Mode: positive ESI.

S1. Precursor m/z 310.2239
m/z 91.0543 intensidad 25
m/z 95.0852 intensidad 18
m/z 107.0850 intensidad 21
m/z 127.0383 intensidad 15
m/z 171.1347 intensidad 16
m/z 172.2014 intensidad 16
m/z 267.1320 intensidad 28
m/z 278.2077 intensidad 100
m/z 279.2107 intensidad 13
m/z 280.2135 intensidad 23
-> Mass differences fit CH2O to 280.2135. Fragments with one fitting formula: 107.0850 C8H11+, 95.0852 C7H11+, 91.0543 C7H7+. Tentative formulas, best first: C14H32NO6+ (43% of fragment height). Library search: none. It comes off at 1067 s.

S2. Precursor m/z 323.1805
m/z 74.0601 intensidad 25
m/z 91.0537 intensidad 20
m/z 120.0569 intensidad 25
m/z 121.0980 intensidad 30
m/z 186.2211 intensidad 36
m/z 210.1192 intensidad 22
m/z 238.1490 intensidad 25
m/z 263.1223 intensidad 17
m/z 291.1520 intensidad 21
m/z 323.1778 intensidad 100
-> Fragments with one fitting formula: 91.0537 C7H7+, 74.0601 C3H8NO+. No confident formula. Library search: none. It comes off at 1108 s.

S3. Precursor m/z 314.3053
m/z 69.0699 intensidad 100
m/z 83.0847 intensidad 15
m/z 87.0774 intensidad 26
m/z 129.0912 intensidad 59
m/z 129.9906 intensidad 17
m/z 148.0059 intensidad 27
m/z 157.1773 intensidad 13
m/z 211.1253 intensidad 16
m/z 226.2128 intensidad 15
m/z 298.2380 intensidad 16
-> Composition C19H40NO2+; not identified further. It comes off at 997 s.

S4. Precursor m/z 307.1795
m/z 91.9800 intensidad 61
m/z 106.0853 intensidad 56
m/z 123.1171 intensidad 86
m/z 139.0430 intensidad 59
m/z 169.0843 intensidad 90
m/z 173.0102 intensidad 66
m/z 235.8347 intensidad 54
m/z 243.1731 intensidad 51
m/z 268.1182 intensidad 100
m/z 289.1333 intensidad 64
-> Fragments with one fitting formula: 123.1171 C9H15+, 106.0853 C4H12NO2+. No confident formula. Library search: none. It comes off at 953 s.

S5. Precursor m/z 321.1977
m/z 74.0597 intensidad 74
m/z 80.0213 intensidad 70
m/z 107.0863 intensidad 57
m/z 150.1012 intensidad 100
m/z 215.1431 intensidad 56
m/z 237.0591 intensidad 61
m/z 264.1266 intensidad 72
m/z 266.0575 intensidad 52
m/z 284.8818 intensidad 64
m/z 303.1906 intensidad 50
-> Fragments with one fitting formula: 107.0863 C8H11+, 74.0597 C3H8NO+. No confident formula. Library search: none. It comes off at 926 s.

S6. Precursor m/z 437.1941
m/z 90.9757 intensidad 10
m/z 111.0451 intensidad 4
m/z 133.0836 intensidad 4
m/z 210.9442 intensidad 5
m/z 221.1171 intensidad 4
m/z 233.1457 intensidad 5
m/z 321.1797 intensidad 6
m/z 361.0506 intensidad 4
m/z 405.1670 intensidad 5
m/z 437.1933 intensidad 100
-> Tentative composition C24H30NaO6+. The call may need more than this one scan. It comes off at 1097 s.

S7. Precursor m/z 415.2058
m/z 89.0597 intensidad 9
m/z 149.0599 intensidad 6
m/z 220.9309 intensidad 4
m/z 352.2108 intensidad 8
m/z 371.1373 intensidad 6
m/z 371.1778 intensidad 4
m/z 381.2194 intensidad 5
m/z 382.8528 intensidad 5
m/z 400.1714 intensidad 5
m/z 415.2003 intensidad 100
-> Mass differences fit H2S to 381.2194. Fragments with one fitting formula: 89.0597 C4H9O2+. No confident formula. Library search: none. It comes off at 970 s.

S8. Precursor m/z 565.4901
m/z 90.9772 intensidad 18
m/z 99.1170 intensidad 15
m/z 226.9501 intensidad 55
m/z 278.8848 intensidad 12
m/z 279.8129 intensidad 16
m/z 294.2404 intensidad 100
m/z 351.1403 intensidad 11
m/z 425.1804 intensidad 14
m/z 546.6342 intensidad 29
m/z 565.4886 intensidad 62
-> Composition C32H66N2NaO4+; not identified further. This ion alone may not settle the call. It comes off at 1059 s.

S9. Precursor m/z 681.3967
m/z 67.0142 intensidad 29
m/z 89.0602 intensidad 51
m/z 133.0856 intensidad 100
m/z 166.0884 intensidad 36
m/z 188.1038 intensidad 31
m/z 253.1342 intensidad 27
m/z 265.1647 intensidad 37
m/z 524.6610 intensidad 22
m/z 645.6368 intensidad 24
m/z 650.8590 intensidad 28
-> Fragments with one fitting formula: 89.0602 C4H9O2+. No confident formula. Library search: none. It comes off at 899 s.

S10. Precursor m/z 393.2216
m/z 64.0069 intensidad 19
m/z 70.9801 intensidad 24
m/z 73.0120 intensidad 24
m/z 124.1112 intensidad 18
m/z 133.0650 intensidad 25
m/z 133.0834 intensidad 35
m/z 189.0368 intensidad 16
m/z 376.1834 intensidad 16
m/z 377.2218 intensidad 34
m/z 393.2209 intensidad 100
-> Fragments with one fitting formula: 124.1112 C8H14N+. No confident formula. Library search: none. It comes off at 921 s.

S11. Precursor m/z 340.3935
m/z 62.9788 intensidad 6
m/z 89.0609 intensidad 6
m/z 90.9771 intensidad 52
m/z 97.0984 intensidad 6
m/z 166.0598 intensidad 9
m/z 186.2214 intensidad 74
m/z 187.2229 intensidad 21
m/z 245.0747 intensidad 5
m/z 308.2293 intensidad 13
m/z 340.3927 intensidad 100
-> Tentative composition C23H50N+. It comes off at 1141 s.

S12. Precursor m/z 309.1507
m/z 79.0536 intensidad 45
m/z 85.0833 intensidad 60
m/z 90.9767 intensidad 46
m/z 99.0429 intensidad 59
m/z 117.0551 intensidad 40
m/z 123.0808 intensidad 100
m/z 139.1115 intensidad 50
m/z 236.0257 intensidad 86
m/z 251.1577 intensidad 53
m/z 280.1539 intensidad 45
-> Fragments with one fitting formula: 123.0808 C8H11O+, 117.0551 C5H9O3+, 79.0536 C6H7+. No confident formula. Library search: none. It comes off at 899 s.

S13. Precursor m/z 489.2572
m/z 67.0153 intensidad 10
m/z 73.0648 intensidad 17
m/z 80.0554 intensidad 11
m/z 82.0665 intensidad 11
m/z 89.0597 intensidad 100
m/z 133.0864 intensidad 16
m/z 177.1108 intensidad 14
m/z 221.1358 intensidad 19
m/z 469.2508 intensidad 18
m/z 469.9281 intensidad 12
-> Mass differences fit HF to 469.2508. Fragments with one fitting formula: 133.0864 C6H13O3+, 89.0597 C4H9O2+, 73.0648 C4H9O+. No confident formula. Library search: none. It comes off at 910 s.

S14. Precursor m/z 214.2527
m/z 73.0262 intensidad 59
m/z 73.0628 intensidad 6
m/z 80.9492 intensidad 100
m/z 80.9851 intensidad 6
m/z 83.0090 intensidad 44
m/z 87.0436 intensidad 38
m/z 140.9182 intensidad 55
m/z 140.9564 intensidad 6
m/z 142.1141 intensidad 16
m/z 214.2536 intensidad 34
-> Tentative composition C14H32N+. Some main peaks are unassigned, so the spectrum may be mixed. It comes off at 1030 s.

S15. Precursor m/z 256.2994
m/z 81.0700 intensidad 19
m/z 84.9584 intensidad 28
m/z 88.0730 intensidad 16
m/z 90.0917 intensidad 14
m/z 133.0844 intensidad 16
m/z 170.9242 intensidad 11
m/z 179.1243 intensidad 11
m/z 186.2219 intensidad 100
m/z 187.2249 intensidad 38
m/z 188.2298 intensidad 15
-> Tentative composition C17H38N+. Some main peaks are unassigned, so the spectrum may be mixed. It comes off at 1010 s.

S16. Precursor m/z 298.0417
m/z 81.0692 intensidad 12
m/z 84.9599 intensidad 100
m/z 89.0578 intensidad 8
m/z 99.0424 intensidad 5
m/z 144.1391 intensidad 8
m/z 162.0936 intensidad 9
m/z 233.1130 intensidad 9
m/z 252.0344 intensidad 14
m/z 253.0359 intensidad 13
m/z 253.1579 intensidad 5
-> Fragments with one fitting formula: 81.0692 C6H9+. No confident formula. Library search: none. It comes off at 932 s.

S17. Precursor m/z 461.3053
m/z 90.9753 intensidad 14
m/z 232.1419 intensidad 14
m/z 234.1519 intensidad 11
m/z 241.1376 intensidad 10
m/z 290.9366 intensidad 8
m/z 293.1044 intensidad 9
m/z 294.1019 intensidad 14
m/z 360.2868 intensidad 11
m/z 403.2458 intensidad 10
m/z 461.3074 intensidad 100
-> No confident formula. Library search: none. It comes off at 1100 s.

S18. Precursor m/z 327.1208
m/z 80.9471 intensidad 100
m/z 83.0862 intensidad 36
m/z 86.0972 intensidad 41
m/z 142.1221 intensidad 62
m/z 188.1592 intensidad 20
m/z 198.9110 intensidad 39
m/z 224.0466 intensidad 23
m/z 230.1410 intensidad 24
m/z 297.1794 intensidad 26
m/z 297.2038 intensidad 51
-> Fragments with one fitting formula: 86.0972 C5H12N+, 83.0862 C6H11+. No confident formula. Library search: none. It comes off at 1008 s.

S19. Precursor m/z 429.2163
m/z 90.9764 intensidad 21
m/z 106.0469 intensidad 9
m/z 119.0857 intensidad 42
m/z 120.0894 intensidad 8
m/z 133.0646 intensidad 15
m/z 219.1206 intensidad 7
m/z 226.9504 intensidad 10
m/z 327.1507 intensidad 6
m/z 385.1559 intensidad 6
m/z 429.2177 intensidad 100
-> Fragments with one fitting formula: 119.0857 C9H11+. No confident formula. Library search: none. It comes off at 999 s.

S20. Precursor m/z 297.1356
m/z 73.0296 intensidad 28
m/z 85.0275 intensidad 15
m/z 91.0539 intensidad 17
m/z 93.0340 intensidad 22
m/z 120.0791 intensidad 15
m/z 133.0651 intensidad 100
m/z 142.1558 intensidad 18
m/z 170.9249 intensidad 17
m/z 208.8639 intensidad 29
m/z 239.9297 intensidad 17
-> Fragments with one fitting formula: 93.0340 C6H5O+, 91.0539 C7H7+, 85.0275 C4H5O2+. No confident formula. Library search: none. It comes off at 1051 s.

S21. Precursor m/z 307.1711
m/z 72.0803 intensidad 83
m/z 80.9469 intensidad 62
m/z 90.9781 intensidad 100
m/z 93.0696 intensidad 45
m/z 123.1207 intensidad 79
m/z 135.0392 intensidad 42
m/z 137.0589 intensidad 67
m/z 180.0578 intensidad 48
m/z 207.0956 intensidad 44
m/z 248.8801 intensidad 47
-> Fragments with one fitting formula: 93.0696 C7H9+, 72.0803 C4H10N+. No confident formula. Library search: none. It comes off at 967 s.

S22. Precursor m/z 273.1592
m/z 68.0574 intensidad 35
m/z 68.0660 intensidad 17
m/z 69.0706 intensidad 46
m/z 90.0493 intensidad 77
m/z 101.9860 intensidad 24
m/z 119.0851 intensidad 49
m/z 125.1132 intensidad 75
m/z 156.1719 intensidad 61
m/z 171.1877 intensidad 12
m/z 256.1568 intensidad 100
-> Fragments with one fitting formula: 119.0851 C9H11+, 69.0706 C5H9+. No confident formula. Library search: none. It comes off at 964 s.

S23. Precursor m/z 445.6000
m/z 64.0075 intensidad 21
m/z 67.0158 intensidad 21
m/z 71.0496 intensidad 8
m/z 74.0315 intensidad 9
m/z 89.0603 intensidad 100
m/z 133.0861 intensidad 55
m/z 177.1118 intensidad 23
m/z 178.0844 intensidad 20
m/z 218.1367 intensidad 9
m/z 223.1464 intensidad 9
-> Fragments with one fitting formula: 133.0861 C6H13O3+, 89.0603 C4H9O2+, 71.0496 C4H7O+. No confident formula. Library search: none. It comes off at 902 s.

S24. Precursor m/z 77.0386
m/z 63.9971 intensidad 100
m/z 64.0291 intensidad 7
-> Tentative composition C6H5+. Possibly formed in the source. Some main peaks are unassigned, so the spectrum may be mixed. It comes off at 931 s.

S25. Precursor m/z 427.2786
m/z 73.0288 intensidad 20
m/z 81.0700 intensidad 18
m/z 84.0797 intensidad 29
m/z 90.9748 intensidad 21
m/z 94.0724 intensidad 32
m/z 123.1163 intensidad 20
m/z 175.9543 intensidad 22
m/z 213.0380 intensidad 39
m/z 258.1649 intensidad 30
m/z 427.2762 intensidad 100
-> Fragments with one fitting formula: 123.1163 C9H15+, 81.0700 C6H9+, 73.0288 C3H5O2+. No confident formula. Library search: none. It comes off at 901 s.

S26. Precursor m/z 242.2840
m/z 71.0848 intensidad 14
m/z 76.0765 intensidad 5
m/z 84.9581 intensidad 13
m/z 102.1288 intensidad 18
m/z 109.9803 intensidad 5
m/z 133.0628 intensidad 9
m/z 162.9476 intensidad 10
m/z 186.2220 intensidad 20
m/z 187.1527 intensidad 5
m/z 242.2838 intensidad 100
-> Composition C16H36N+; not identified further. It comes off at 1007 s.

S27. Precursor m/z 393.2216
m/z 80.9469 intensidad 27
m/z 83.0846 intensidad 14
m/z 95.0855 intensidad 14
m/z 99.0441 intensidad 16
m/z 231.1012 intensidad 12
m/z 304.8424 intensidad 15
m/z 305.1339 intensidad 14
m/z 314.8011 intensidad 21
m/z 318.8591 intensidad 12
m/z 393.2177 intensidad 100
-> Fragments with one fitting formula: 99.0441 C5H7O2+, 95.0855 C7H11+, 83.0846 C6H11+. No confident formula. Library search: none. It comes off at 953 s.

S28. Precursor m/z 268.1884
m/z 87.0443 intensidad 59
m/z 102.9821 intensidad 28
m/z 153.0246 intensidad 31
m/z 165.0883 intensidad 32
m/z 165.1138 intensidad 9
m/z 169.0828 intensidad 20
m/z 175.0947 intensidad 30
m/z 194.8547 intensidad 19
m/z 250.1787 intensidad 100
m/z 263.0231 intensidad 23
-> Mass differences fit H2O to 250.1787. Fragments with one fitting formula: 87.0443 C4H7O2+. No confident formula. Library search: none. It comes off at 964 s.

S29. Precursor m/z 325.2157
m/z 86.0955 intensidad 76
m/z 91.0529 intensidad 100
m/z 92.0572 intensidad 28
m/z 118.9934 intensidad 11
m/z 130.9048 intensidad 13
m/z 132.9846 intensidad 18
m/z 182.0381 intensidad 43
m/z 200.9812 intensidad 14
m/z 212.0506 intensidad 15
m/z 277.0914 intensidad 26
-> Fragments with one fitting formula: 86.0955 C5H12N+. No confident formula. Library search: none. It comes off at 1103 s.

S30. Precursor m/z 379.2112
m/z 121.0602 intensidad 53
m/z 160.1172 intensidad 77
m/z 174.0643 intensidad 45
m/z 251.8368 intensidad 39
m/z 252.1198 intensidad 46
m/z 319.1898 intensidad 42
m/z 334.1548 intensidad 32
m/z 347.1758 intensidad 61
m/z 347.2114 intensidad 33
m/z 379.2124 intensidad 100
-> Mass differences fit C2H7N to 334.1548, C2H4O2 to 319.1898. No confident formula. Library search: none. It comes off at 951 s.

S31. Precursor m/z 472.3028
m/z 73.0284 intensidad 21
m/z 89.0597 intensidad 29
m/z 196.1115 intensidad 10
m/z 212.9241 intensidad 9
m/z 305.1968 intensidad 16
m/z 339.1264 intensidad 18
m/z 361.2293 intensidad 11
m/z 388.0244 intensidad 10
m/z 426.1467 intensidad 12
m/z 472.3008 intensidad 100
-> Fragments with one fitting formula: 89.0597 C4H9O2+, 73.0284 C3H5O2+. No confident formula. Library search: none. It comes off at 1105 s.

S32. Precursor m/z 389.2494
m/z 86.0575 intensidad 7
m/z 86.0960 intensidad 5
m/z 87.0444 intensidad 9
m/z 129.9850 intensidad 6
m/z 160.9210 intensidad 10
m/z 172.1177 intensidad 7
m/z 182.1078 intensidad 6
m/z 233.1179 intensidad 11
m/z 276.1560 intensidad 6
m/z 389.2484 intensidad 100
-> Fragments with one fitting formula: 87.0444 C4H7O2+, 86.0960 C5H12N+. No confident formula. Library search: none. It comes off at 904 s.

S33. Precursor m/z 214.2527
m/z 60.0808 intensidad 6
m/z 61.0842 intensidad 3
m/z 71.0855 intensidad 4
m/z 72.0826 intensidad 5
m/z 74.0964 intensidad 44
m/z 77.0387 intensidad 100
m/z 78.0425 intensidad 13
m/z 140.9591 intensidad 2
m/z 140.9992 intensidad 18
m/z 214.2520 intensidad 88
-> C14H32N+; most likely C14H31N as [M+H]+. No structure assigned. It comes off at 934 s.

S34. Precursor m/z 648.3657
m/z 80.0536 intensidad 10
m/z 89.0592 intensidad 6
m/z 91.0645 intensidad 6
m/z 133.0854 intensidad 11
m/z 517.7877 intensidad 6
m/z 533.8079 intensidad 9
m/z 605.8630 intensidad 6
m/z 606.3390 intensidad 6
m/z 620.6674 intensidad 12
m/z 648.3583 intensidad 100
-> Fragments with one fitting formula: 89.0592 C4H9O2+. No confident formula. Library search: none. It comes off at 899 s.

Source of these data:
Sample origin: Homo sapiens
Mass spectrometer: 6540 Q-TOF LC/MS
Material: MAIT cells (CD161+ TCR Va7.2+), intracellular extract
Time: 16 h
Treatment: unstimulated control
Data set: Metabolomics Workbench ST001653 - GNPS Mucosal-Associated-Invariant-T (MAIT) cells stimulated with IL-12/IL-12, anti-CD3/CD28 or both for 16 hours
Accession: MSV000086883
